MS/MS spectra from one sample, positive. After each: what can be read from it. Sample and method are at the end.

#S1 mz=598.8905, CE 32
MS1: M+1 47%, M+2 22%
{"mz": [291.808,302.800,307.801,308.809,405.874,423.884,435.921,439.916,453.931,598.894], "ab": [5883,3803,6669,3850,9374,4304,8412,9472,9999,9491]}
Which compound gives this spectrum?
Likely inorganic or metal-containing ion. It comes off at 15.4 min.

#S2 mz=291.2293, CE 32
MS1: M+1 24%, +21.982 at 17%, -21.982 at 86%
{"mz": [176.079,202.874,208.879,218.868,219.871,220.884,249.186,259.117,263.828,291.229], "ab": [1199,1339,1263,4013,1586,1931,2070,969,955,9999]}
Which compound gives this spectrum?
The ion is C17H32NaO2+. Another ion of the same compound would help confirm this. It comes off at 15.4 min.

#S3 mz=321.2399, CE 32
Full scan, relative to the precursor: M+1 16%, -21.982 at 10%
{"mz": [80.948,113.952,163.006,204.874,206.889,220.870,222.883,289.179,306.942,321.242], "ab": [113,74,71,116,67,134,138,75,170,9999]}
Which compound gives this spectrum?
Tentative composition C18H34NaO3+. Another ion of the same compound would help confirm this. It comes off at 15.4 min.

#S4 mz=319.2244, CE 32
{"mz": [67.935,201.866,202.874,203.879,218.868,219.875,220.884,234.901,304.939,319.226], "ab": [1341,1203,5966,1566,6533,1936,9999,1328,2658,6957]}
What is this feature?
Tentative composition C18H32NaO3+. Another ion of the same compound would help confirm this. Much of the strong signal is not assigned to this ion. The spectrum may be mixed. It comes off at 15.4 min.

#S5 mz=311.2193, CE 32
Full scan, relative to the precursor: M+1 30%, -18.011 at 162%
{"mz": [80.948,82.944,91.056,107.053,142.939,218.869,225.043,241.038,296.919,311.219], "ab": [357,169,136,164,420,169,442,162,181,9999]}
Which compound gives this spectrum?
Likely siloxane background ion. It comes off at 15.4 min.

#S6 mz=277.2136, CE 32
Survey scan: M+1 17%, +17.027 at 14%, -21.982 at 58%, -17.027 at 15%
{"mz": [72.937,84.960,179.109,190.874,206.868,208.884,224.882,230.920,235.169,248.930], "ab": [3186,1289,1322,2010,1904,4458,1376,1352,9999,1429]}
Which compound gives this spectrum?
Tentative composition C16H30NaO2+. Another ion of the same compound would help confirm this. Much of the strong signal is not assigned to this ion. It comes off at 15.4 min.

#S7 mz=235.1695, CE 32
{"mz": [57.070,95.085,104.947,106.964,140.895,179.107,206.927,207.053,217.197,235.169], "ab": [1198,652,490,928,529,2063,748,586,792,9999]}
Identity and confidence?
The ion is C15H23O2+. The spectrum may be mixed. It comes off at 15.4 min.

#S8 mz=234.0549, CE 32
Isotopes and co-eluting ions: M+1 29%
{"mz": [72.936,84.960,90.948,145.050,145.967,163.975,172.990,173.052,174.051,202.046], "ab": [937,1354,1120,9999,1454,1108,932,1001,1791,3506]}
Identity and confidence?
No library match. No formula scored well. Small ions: 145.050 C6H9O4+. It comes off at 15.4 min.

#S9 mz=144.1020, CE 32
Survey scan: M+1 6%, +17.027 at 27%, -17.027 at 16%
{"mz": [69.070,84.045,84.960,88.040,98.060,98.097,100.959,116.107,118.954,144.102], "ab": [777,1770,9999,2182,2007,3662,825,1726,882,3415], "ann": ["C5H9+","C4H6NO+","","C3H6NO2+","C5H8NO+","C6H12N+","","C6H14NO+","","precursor"]}
Which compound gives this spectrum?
The ion is C7H14NO2+. It comes off at 15.4 min.

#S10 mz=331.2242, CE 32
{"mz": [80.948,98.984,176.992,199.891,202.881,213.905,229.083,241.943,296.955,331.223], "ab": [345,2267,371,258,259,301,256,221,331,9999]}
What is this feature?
Tentative composition C19H32NaO3+. Another ion of the same compound would help confirm this. The spectrum may be mixed. It comes off at 15.4 min.

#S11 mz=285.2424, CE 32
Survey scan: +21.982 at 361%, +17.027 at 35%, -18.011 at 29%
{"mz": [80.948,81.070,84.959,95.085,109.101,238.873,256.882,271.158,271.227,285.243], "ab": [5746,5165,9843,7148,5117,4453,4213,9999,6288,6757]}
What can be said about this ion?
Tentative composition C17H33O3+. It comes off at 15.4 min.

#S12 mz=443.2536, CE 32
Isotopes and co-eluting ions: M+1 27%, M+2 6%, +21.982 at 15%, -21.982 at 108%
{"mz": [80.948,85.998,176.992,443.253], "ab": [221,82,1695,9999], "ann": ["","","C3H7NaO5P+","precursor"]}
What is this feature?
Tentative composition C21H41NaO6P+. Class: Glycerophospholipids. It comes off at 15.4 min.

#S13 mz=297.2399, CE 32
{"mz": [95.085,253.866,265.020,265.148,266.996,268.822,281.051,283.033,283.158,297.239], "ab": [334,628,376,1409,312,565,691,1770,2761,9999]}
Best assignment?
Likely siloxane background ion. A better scan would help confirm this. The spectrum may be mixed. It comes off at 15.4 min.

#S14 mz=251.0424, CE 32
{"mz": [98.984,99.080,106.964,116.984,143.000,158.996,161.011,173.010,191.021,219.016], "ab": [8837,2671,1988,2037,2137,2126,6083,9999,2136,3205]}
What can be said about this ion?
Likely metal adduct ion. The spectrum may be mixed. It comes off at 15.4 min.

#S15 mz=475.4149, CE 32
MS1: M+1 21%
{"mz": [57.070,80.948,107.049,149.060,163.112,167.071,302.812,453.690], "ab": [523,424,9999,5361,1452,828,540,302], "ann": ["C4H9+","","C7H7O+","C9H9O2+","C11H15O+","C9H11O3+","",""]}
Annotation?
Likely octadecyl 3-(3-tert-butyl-4-hydroxyphenyl)propanoate, CCCCCCCCCCCCCCCCCCOC(=O)CCc1ccc(O)c(C(C)(C)C)c1 or a close isomer (C31H54O3, [M+H]+). Class: Fatty Acyls. It comes off at 15.4 min.
Structure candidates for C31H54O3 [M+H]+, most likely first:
  octadecyl 3-(3-tert-butyl-4-hydroxyphenyl)propanoate, CCCCCCCCCCCCCCCCCCOC(=O)CCc1ccc(O)c(C(C)(C)C)c1: 0.71
  tetradecyl 3-(3,5-ditert-butyl-4-hydroxyphenyl)propanoate, CCCCCCCCCCCCCCOC(=O)CCc1cc(C(C)(C)C)c(O)c(C(C)(C)C)c1: 0.04
  other: 0.25

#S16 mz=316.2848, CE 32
{"mz": [57.070,70.065,71.086,85.101,88.076,102.092,106.086,134.081,256.261,298.311], "ab": [2333,2098,2019,1187,6325,797,9999,832,750,1541], "ann": ["C4H9+","C4H8N+","C5H11+","C6H13+","C4H10NO+","C5H12NO+","C4H12NO2+","C5H12NO3+","",""]}
Best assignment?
C18H38NO3+; most likely C18H37NO3 as [M+H]+. No structure assigned. The spectrum may be mixed. It comes off at 15.4 min.
Structure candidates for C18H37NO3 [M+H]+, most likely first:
  N,N-bis(2-hydroxyethyl)tetradecanamide, CCCCCCCCCCCCCC(=O)N(CCO)CCO: 0.25
  other: 0.75

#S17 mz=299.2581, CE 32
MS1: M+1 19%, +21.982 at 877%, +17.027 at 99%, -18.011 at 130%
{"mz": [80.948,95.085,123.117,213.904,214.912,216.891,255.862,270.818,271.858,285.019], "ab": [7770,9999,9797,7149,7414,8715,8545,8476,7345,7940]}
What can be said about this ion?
The ion is C18H35O3+. It comes off at 15.5 min.

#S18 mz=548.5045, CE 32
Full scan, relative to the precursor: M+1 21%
{"mz": [57.070,80.948,107.049,120.966,149.060,163.112,167.070,419.350,487.223,505.236], "ab": [604,542,9999,718,8866,1103,2800,2079,1164,4377], "ann": ["C4H9+","","C7H7O+","","C9H9O2+","C11H15O+","C9H11O3+","","",""]}
Annotation?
Likely Irganox 1076, CCCCCCCCCCCCCCCCCCOC(=O)CCc1cc(C(C)(C)C)c(O)c(C(C)(C)C)c1 or a close isomer (C35H62O3, [M+NH4]+). Class: Fatty Acyls. It comes off at 15.5 min.
Structure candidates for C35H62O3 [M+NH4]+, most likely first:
  Irganox 1076, CCCCCCCCCCCCCCCCCCOC(=O)CCc1cc(C(C)(C)C)c(O)c(C(C)(C)C)c1: 0.80
  other: 0.20

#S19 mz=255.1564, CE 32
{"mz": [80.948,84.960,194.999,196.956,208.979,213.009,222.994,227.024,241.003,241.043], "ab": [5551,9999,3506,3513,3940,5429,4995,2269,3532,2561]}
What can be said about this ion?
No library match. No formula scored well. The spectrum may be mixed. It comes off at 15.5 min.

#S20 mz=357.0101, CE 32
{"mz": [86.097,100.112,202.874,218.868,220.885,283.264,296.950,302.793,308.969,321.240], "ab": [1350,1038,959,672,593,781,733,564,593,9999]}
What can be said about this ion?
Likely inorganic or metal-containing ion. A better scan would help confirm this. The spectrum may be mixed. It comes off at 15.5 min.

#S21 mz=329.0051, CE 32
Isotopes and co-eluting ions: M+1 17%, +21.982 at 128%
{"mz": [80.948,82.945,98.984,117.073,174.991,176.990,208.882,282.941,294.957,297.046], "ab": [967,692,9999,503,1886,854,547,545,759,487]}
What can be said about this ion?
Likely inorganic or metal-containing ion. It comes off at 15.5 min.

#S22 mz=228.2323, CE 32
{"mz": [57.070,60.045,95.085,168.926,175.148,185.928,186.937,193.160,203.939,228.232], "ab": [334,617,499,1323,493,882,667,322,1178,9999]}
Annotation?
The ion is C14H30NO+. A better scan would help confirm this. The spectrum may be mixed. It comes off at 15.5 min.

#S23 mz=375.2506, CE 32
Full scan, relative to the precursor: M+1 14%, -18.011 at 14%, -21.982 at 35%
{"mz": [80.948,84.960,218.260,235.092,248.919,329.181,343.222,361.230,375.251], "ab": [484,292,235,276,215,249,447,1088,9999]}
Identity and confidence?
The ion is C21H36NaO4+. Another ion of the same compound would help confirm this. It comes off at 15.5 min.

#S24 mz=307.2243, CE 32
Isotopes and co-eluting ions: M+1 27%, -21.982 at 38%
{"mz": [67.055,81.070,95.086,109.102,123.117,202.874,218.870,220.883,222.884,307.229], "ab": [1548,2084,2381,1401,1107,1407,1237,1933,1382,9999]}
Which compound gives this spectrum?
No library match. No formula scored well. Small ions: 123.117 C9H15+, 95.086 C7H11+, 81.070 C6H9+. It comes off at 15.5 min.

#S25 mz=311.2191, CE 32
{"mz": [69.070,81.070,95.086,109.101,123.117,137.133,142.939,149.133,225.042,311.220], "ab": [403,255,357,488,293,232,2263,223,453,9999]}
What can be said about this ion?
Likely siloxane background ion. A better scan would help confirm this. The spectrum may be mixed. It comes off at 15.5 min.

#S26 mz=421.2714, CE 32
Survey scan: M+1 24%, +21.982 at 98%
{"mz": [57.070,71.086,81.070,83.086,85.101,95.086,97.101,98.984,109.101,155.011], "ab": [1082,1135,795,590,875,1360,726,2179,826,9999], "ann": ["C4H9+","C5H11+","C6H9+","C6H11+","C6H13+","C7H11+","C7H13+","H4O4P+","C8H13+","C3H8O5P+"]}
What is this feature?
Tentative composition C21H42O6P+. It comes off at 15.5 min.
Structure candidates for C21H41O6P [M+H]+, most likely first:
  CPA(18:0/0:0), CCCCCCCCCCCCCCCCCC(=O)OCC1COP(=O)(O)O1: 0.41
  other: 0.59

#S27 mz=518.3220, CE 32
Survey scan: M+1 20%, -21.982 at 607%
{"mz": [57.070,71.086,81.070,85.101,86.097,95.086,146.982,313.274,459.248,518.323], "ab": [856,774,350,548,2871,522,9999,4770,6288,4187], "ann": ["C4H9+","C5H11+","","C6H13+","C5H12N+","C7H11+","C2H5NaO4P+","C19H37O3+","C21H41NaO7P+","precursor"]}
What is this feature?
Likely the lipid LPC 16:0 (C24H50NO7P, [M+Na]+). It comes off at 15.5 min.

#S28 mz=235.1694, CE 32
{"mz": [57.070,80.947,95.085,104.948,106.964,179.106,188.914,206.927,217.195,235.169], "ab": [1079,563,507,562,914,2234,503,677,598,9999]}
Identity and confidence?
Tentative composition C15H23O2+. The spectrum may be mixed. It comes off at 15.5 min.

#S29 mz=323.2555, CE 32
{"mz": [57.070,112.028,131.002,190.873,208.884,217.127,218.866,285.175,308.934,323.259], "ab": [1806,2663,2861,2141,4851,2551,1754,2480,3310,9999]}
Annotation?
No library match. No formula scored well. Small ions: 57.070 C4H9+. The spectrum may be mixed. It comes off at 15.5 min.

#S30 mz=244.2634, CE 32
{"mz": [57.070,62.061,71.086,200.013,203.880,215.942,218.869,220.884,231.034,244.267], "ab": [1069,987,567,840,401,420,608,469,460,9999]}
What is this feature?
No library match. No formula scored well. Small ions: 71.086 C5H11+, 62.061 C2H8NO+, 57.070 C4H9+. The spectrum may be mixed. It comes off at 15.5 min.

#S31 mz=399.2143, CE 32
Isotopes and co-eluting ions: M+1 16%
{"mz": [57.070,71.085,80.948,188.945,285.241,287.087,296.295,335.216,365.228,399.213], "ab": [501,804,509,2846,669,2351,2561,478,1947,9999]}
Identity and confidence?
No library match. No formula scored well. Small ions: 71.085 C5H11+, 57.070 C4H9+. It comes off at 15.5 min.

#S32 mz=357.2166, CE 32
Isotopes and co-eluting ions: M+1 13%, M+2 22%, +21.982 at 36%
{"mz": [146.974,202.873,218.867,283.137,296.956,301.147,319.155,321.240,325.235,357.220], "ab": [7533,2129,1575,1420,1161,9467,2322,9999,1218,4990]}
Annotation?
Tentative composition C18H35ClNaO3+. A better scan would help confirm this. Much of the strong signal is not assigned to this ion. It comes off at 15.5 min.

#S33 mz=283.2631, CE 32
{"mz": [69.070,71.085,81.070,83.085,95.086,109.101,135.117,247.242,251.045,265.251], "ab": [3850,3655,4646,3884,5750,3123,4030,3664,9999,4373], "ann": ["C5H9+","C5H11+","C6H9+","C6H11+","C7H11+","C8H13+","C10H15+","C18H31+","",""]}
Identity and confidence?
The ion is C18H35O2+. Class: Fatty Acyls. The spectrum may be mixed. It comes off at 15.5 min.

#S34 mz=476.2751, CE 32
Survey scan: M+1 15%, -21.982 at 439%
{"mz": [57.070,71.086,80.948,107.049,120.966,149.059,164.008,313.274,433.233,476.276], "ab": [1543,1612,1161,7948,7504,3735,7734,9999,7309,3935], "ann": ["C4H9+","C5H11+","","C7H7O+","","C9H9O2+","C2H8NNaO4P+","C19H37O3+","C19H39NaO7P+","precursor"]}
What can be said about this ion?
C21H44NNaO7P+; most likely C21H44NO7P as [M+Na]+. No structure assigned. Class: Glycerophospholipids. It comes off at 15.5 min.

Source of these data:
Source: Homo sapiens
MS platform: Thermo Q Exactive HF-X Orbitrap
Material: seminal plasma
Birth outcome: Not-live birth
Clinical group: normal semen quality
Sample metadata: seminal quality: NSQ; chromatography: Reversed phase; Acquity UPLC HSS T3 C18 (100 x 2.1mm, 1.8um)
Data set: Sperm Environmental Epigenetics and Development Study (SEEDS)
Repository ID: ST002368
